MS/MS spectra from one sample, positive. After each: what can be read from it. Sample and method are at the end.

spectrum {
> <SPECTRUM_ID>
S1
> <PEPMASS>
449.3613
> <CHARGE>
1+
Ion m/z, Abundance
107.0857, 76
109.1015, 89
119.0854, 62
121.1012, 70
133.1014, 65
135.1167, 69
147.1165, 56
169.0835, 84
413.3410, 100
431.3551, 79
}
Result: Fragments with one fitting formula: 147.1165 C11H15+, 135.1167 C10H15+, 133.1014 C10H13+, 119.0854 C9H11+, 109.1015 C8H13+, 107.0857 C8H11+. Retention time: 415 s.

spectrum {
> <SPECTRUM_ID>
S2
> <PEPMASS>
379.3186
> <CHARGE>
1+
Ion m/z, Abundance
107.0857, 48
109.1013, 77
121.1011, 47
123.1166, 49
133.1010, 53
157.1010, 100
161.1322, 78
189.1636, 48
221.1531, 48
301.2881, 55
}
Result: Fragments with one fitting formula: 161.1322 C12H17+, 157.1010 C12H13+, 133.1010 C10H13+, 123.1166 C9H15+, 109.1013 C8H13+, 107.0857 C8H11+. Retention time: 415 s.

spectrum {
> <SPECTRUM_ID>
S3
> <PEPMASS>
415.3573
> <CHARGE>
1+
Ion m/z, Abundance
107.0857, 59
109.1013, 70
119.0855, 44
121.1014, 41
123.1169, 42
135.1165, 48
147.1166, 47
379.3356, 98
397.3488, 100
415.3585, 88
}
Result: Fragments with one fitting formula: 147.1166 C11H15+, 135.1165 C10H15+, 123.1169 C9H15+, 119.0855 C9H11+, 109.1013 C8H13+, 107.0857 C8H11+. Retention time: 416 s.

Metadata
Listed for the study as a whole: Homo sapiens, Felis catus
Acquired on: qExactive
Extract: 70% methanol swab extract
Method: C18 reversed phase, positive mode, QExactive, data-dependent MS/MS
Dataset: Fermentation Festival Samples GNPS
